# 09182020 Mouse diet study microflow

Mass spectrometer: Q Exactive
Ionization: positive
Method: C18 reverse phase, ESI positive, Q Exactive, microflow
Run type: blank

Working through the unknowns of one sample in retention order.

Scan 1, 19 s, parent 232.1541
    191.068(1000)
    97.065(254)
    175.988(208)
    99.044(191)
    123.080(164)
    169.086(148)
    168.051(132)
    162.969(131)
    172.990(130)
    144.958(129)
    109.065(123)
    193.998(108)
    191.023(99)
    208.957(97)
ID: Best ion formula, uncertain: C11H22NO4+. Much of the strong signal is not assigned to this ion.

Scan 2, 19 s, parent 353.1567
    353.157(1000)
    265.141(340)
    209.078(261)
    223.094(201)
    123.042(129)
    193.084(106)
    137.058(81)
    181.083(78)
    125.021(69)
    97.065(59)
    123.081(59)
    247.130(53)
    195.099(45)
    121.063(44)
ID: Best ion formula, uncertain: C16H26NaO7+. This spectrum alone may not be enough to confirm it. Confidence 0.52.
Assigned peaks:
  m/z 353.157 precursor
  m/z 265.141 C13H22NaO4+
  m/z 247.130 C13H20NaO3+
  m/z 223.094 C10H16NaO4+
  m/z 209.078 C9H14NaO4+
  m/z 195.099 C9H16NaO3+
  m/z 193.084 C9H14NaO3+
  m/z 125.021 C4H6NaO3+
  m/z 121.063 C6H10NaO+
  m/z 97.065 C6H9O+

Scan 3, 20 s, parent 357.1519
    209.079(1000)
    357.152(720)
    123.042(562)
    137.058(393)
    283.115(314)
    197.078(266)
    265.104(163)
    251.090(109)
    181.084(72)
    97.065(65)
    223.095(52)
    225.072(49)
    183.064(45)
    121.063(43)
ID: Ion C15H26NaO8+, likely [M+Na]+ of C15H26O8; structure open. Confidence 0.84.
Assigned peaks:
  m/z 357.152 precursor
  m/z 251.090 C11H16NaO5+
  m/z 223.095 C10H16NaO4+
  m/z 209.079 C9H14NaO4+
  m/z 197.078 C8H14NaO4+
  m/z 183.064 C7H12NaO4+
  m/z 181.084 C8H14NaO3+
  m/z 121.063 C6H10NaO+
  m/z 97.065 C6H9O+

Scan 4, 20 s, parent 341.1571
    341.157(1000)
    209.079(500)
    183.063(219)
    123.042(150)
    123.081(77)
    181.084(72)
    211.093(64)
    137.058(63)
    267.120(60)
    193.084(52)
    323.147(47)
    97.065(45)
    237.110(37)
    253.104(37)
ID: Ion C15H26NaO7+, likely [M+Na]+ of C15H26O7; structure open. Confidence 0.73.
Assigned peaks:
  m/z 341.157 precursor
  m/z 323.147 C15H24NaO6+
  m/z 237.110 C11H18NaO4+
  m/z 209.079 C9H14NaO4+
  m/z 193.084 C9H14NaO3+
  m/z 183.063 C7H12NaO4+
  m/z 181.084 C8H14NaO3+
  m/z 97.065 C6H9O+

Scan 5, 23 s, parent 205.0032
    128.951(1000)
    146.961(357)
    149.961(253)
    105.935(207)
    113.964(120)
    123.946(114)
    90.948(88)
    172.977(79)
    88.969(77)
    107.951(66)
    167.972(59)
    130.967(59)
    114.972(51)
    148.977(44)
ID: Reads as inorganic or metal-containing ion. Confidence 0.80.

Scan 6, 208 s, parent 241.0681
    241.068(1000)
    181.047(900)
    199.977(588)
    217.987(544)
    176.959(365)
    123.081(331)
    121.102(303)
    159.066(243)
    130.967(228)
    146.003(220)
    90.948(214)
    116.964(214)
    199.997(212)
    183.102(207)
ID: Best ion formula, uncertain: C9H14NaO6+.

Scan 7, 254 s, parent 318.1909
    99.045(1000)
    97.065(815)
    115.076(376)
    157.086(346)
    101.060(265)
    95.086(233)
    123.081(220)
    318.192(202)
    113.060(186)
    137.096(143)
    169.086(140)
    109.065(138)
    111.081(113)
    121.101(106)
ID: Ion C15H28NO6+, likely [M+NH4]+ of C15H24O6; structure open. Confidence 0.87.
Assigned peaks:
  m/z 318.192 precursor
  m/z 169.086 C9H13O3+
  m/z 157.086 C8H13O3+
  m/z 115.076 C6H11O2+
  m/z 113.060 C6H9O2+
  m/z 111.081 C7H11O+
  m/z 109.065 C7H9O+
  m/z 101.060 C5H9O2+
  m/z 99.045 C5H7O2+
  m/z 97.065 C6H9O+
  m/z 95.086 C7H11+
Structure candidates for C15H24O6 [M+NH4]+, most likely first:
  11% CC=COC1C(C2COC(C)(C)O2)OC2OC(C)(C)OC21
  89% other

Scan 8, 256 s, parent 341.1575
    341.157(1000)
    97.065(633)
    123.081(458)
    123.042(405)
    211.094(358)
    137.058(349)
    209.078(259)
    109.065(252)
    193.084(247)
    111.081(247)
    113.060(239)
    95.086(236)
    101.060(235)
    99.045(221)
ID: Ion C15H26NaO7+, likely [M+Na]+ of C15H26O7; structure open. Confidence 0.73.
Assigned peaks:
  m/z 341.157 precursor
  m/z 211.094 C9H16NaO4+
  m/z 209.078 C9H14NaO4+
  m/z 193.084 C9H14NaO3+
  m/z 113.060 C6H9O2+
  m/z 111.081 C7H11O+
  m/z 109.065 C7H9O+
  m/z 101.060 C5H9O2+
  m/z 99.045 C5H7O2+
  m/z 97.065 C6H9O+
  m/z 95.086 C7H11+

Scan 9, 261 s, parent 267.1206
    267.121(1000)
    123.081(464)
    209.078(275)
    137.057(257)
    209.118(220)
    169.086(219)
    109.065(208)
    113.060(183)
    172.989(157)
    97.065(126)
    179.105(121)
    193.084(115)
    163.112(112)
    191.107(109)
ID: Ion C12H20NaO5+, likely [M+Na]+ of C12H20O5; structure open. A better scan would help confirm this. Confidence 0.70.
Assigned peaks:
  m/z 267.121 precursor
  m/z 209.118 C12H17O3+
  m/z 209.078 C9H14NaO4+
  m/z 193.084 C9H14NaO3+
  m/z 191.107 C12H15O2+
  m/z 179.105 C9H16NaO2+
  m/z 163.112 C11H15O+
  m/z 113.060 C6H9O2+
  m/z 109.065 C7H9O+
  m/z 97.065 C6H9O+

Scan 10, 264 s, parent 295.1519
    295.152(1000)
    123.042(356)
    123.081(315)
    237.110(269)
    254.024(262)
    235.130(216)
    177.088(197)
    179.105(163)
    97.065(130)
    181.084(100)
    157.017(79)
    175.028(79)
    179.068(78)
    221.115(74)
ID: Ion C14H24NaO5+, likely [M+Na]+ of C14H24O5; structure open. Confidence 0.72.
Assigned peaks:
  m/z 295.152 precursor
  m/z 237.110 C11H18NaO4+
  m/z 235.130 C12H20NaO3+
  m/z 221.115 C11H18NaO3+
  m/z 181.084 C8H14NaO3+
  m/z 179.105 C9H16NaO2+
  m/z 179.068 C8H12NaO3+
  m/z 177.088 C9H14NaO2+
  m/z 97.065 C6H9O+

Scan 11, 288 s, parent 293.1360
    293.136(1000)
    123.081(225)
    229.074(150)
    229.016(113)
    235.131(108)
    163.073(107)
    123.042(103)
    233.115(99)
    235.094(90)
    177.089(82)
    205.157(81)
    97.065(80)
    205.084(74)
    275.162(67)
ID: Best ion formula, uncertain: C14H22NaO5+. Confidence 0.84.
Assigned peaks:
  m/z 293.136 precursor
  m/z 235.131 C12H20NaO3+
  m/z 233.115 C12H18NaO3+
  m/z 205.157 C12H22NaO+
  m/z 205.084 C10H14NaO3+
  m/z 177.089 C9H14NaO2+
  m/z 163.073 C8H12NaO2+
  m/z 97.065 C6H9O+

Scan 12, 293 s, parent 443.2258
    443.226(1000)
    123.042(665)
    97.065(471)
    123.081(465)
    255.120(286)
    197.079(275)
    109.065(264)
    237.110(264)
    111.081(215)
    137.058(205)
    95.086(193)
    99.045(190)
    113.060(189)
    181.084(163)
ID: Fragments with one fitting formula: 113.060 C6H9O2+, 111.081 C7H11O+, 109.065 C7H9O+, 99.045 C5H7O2+, 97.065 C6H9O+, 95.086 C7H11+. No formula scored well. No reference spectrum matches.

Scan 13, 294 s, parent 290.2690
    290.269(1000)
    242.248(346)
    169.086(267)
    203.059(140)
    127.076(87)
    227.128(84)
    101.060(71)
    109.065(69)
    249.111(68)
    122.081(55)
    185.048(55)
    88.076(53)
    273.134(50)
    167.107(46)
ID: Ion C16H36NO3+, likely [M+H]+ of C16H35NO3; structure open. Confidence 0.81.
Assigned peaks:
  m/z 290.269 precursor
  m/z 242.248 C15H32NO+
  m/z 127.076 C7H11O2+
  m/z 122.081 C4H12NO3+
  m/z 109.065 C7H9O+
  m/z 101.060 C5H9O2+
  m/z 88.076 C4H10NO+
Structure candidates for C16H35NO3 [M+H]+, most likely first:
  20% N,N-bis(2-hydroxyethyl)dodecan-1-amine oxide, CCCCCCCCCCCC[N+]([O-])(CCO)CCO
  80% other

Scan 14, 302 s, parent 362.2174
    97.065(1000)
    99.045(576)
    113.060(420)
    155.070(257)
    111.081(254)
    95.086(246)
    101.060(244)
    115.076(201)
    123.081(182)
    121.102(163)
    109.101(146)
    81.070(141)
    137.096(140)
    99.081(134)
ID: Ion C17H32NO7+, likely [M+NH4]+ of C17H28O7; structure open. Confidence 0.83.
Assigned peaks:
  m/z 155.070 C8H11O3+
  m/z 115.076 C6H11O2+
  m/z 113.060 C6H9O2+
  m/z 111.081 C7H11O+
  m/z 109.101 C8H13+
  m/z 101.060 C5H9O2+
  m/z 99.081 C6H11O+
  m/z 99.045 C5H7O2+
  m/z 97.065 C6H9O+
  m/z 95.086 C7H11+
  m/z 81.070 C6H9+

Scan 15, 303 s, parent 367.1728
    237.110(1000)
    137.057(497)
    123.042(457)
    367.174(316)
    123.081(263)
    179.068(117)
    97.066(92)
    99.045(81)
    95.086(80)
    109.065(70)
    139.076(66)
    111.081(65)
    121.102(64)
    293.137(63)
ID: Best ion formula, uncertain: C17H28NaO7+. Confidence 0.76.
Assigned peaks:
  m/z 367.174 precursor
  m/z 293.137 C14H22NaO5+
  m/z 237.110 C11H18NaO4+
  m/z 179.068 C8H12NaO3+
  m/z 139.076 C8H11O2+
  m/z 111.081 C7H11O+
  m/z 109.065 C7H9O+
  m/z 99.045 C5H7O2+
  m/z 97.066 C6H9O+
  m/z 95.086 C7H11+

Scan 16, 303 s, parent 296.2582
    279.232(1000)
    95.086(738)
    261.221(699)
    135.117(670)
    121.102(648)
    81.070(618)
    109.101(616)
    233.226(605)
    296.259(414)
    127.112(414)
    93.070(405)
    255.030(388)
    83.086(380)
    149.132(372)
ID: The ion is C18H34NO2+. Confidence 1.00.
Assigned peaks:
  m/z 296.259 precursor
  m/z 233.226 C17H29+
  m/z 149.132 C11H17+
  m/z 135.117 C10H15+
  m/z 127.112 C8H15O+
  m/z 109.101 C8H13+
  m/z 95.086 C7H11+
  m/z 93.070 C7H9+
  m/z 83.086 C6H11+
  m/z 81.070 C6H9+

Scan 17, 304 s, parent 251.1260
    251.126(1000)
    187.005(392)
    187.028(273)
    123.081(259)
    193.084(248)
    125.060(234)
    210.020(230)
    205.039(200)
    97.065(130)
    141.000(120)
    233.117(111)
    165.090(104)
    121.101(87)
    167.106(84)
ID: Mass differences fit H2O to 233.117. Fragments with one fitting formula: 125.060 C7H9O2+, 97.065 C6H9O+. No formula scored well. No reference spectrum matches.

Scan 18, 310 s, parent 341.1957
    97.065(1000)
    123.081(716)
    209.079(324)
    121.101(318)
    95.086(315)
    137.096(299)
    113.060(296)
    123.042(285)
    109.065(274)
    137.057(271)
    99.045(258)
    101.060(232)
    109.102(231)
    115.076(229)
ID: Best ion formula, uncertain: C18H29O6+. Confidence 0.80.
Assigned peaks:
  m/z 115.076 C6H11O2+
  m/z 113.060 C6H9O2+
  m/z 109.102 C8H13+
  m/z 109.065 C7H9O+
  m/z 101.060 C5H9O2+
  m/z 99.045 C5H7O2+
  m/z 97.065 C6H9O+
  m/z 95.086 C7H11+

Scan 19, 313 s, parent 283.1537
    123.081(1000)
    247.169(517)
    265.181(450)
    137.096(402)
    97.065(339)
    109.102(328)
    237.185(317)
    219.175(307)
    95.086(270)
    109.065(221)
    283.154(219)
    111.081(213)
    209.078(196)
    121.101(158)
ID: Ion C15H23O5+, likely [M+H]+ of C15H22O5; structure open. Confidence 0.71.
Assigned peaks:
  m/z 283.154 precursor
  m/z 111.081 C7H11O+
  m/z 109.102 C8H13+
  m/z 109.065 C7H9O+
  m/z 97.065 C6H9O+
  m/z 95.086 C7H11+
Structure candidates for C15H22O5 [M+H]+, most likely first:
  27% artemisinin, CC1CCC2C(C)C(=O)OC3OC4(C)CCC1C32OO4
  6% CC(C=CC1(O)C2(C)COC1(C)CC(O)C2)=CC(=O)O
  6% CC1CCC23OOC(C)(O2)C2OC3(C1)C(C)C(=O)C2C
  3% 3,4-dimethyl-5-carboxyethyl-2-furanhexanoic acid, Cc1c(CCCCCC(=O)O)oc(CCC(=O)O)c1C
  58% other

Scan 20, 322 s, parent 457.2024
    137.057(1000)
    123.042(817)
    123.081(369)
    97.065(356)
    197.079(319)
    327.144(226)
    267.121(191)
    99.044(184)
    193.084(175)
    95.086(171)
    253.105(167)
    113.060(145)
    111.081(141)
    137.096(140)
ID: Ion C20H34NaO10+, likely [M+Na]+ of C20H34O10; structure open. Confidence 0.78.
Assigned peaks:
  m/z 327.144 C16H23O7+
  m/z 267.121 C12H20NaO5+
  m/z 253.105 C11H18NaO5+
  m/z 197.079 C8H14NaO4+
  m/z 193.084 C9H14NaO3+
  m/z 113.060 C6H9O2+
  m/z 111.081 C7H11O+
  m/z 99.044 C5H7O2+
  m/z 97.065 C6H9O+
  m/z 95.086 C7H11+

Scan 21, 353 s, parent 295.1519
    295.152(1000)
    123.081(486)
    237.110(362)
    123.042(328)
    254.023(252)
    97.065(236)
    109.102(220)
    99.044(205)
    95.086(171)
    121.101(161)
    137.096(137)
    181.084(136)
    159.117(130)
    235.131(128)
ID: Ion C14H24NaO5+, likely [M+Na]+ of C14H24O5; structure open. Confidence 0.74.
Assigned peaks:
  m/z 295.152 precursor
  m/z 237.110 C11H18NaO4+
  m/z 235.131 C12H20NaO3+
  m/z 181.084 C8H14NaO3+
  m/z 159.117 C12H15+
  m/z 109.102 C8H13+
  m/z 99.044 C5H7O2+
  m/z 97.065 C6H9O+
  m/z 95.086 C7H11+

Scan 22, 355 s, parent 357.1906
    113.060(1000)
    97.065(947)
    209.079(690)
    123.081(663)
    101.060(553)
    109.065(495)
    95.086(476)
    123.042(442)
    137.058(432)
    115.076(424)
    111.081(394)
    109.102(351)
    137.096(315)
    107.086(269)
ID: Fragments with one fitting formula: 115.076 C6H11O2+, 113.060 C6H9O2+, 111.081 C7H11O+, 109.102 C8H13+, 109.065 C7H9O+, 107.086 C8H11+, 101.060 C5H9O2+, 97.065 C6H9O+, 95.086 C7H11+. No formula scored well. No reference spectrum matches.

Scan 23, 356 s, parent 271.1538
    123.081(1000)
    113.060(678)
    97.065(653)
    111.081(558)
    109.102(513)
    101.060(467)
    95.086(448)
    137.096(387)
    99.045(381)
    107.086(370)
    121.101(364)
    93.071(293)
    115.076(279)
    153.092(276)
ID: Ion C14H23O5+, likely [M+H]+ of C14H22O5; structure open. Confidence 0.78.
Assigned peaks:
  m/z 153.092 C9H13O2+
  m/z 115.076 C6H11O2+
  m/z 113.060 C6H9O2+
  m/z 111.081 C7H11O+
  m/z 109.102 C8H13+
  m/z 107.086 C8H11+
  m/z 101.060 C5H9O2+
  m/z 99.045 C5H7O2+
  m/z 97.065 C6H9O+
  m/z 95.086 C7H11+
  m/z 93.071 C7H9+

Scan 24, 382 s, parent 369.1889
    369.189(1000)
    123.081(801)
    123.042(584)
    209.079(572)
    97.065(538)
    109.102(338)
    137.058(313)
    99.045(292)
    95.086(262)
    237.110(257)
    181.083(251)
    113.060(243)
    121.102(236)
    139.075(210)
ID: Best ion formula, uncertain: C17H30NaO7+. A better scan would help confirm this. Confidence 0.69.
Assigned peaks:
  m/z 369.189 precursor
  m/z 237.110 C11H18NaO4+
  m/z 209.079 C9H14NaO4+
  m/z 181.083 C8H14NaO3+
  m/z 139.075 C8H11O2+
  m/z 113.060 C6H9O2+
  m/z 109.102 C8H13+
  m/z 99.045 C5H7O2+
  m/z 97.065 C6H9O+
  m/z 95.086 C7H11+

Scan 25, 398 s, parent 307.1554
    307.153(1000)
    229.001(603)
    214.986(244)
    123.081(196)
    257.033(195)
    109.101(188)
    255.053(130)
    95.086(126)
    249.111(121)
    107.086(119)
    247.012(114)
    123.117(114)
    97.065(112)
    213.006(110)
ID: Fragments with one fitting formula: 109.101 C8H13+, 107.086 C8H11+, 97.065 C6H9O+, 95.086 C7H11+. No formula scored well. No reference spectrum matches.

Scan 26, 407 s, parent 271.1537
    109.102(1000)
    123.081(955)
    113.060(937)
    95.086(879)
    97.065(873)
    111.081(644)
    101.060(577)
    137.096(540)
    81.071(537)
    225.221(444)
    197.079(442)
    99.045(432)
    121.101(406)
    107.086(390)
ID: Ion C14H23O5+, likely [M+H]+ of C14H22O5; structure open. Confidence 0.78.
Assigned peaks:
  m/z 113.060 C6H9O2+
  m/z 111.081 C7H11O+
  m/z 109.102 C8H13+
  m/z 107.086 C8H11+
  m/z 101.060 C5H9O2+
  m/z 99.045 C5H7O2+
  m/z 97.065 C6H9O+
  m/z 95.086 C7H11+
  m/z 81.071 C6H9+

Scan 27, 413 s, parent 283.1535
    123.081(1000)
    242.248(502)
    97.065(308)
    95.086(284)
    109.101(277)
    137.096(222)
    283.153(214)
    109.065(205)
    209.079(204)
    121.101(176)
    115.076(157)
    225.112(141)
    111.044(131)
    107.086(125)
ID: Ion C15H23O5+, likely [M+H]+ of C15H22O5; structure open. Confidence 0.77.
Assigned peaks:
  m/z 283.153 precursor
  m/z 225.112 C12H17O4+
  m/z 115.076 C6H11O2+
  m/z 111.044 C6H7O2+
  m/z 109.101 C8H13+
  m/z 109.065 C7H9O+
  m/z 107.086 C8H11+
  m/z 97.065 C6H9O+
  m/z 95.086 C7H11+
Structure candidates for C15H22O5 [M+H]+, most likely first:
  35% artemisinin, CC1CCC2C(C)C(=O)OC3OC4(C)CCC1C32OO4
  9% CC(C=CC1(O)C2(C)COC1(C)CC(O)C2)=CC(=O)O
  5% CC1CCC23OOC(C)(O2)C2OC3(C1)C(C)C(=O)C2C
  51% other

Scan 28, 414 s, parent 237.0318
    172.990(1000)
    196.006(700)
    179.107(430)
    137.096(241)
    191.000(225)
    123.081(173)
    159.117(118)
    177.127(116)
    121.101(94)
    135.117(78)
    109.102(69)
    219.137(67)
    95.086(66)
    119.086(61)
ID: Reads as iron adduct ion (FeC9H13N2O2+). Confidence 0.55.

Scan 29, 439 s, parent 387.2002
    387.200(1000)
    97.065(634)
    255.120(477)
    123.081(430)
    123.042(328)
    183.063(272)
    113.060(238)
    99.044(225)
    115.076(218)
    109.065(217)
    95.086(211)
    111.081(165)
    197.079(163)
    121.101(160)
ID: Ion C17H32NaO8+, likely [M+Na]+ of C17H32O8; structure open. Confidence 0.75.
Assigned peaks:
  m/z 387.200 precursor
  m/z 255.120 C11H20NaO5+
  m/z 197.079 C8H14NaO4+
  m/z 183.063 C7H12NaO4+
  m/z 115.076 C6H11O2+
  m/z 113.060 C6H9O2+
  m/z 111.081 C7H11O+
  m/z 109.065 C7H9O+
  m/z 99.044 C5H7O2+
  m/z 97.065 C6H9O+
  m/z 95.086 C7H11+
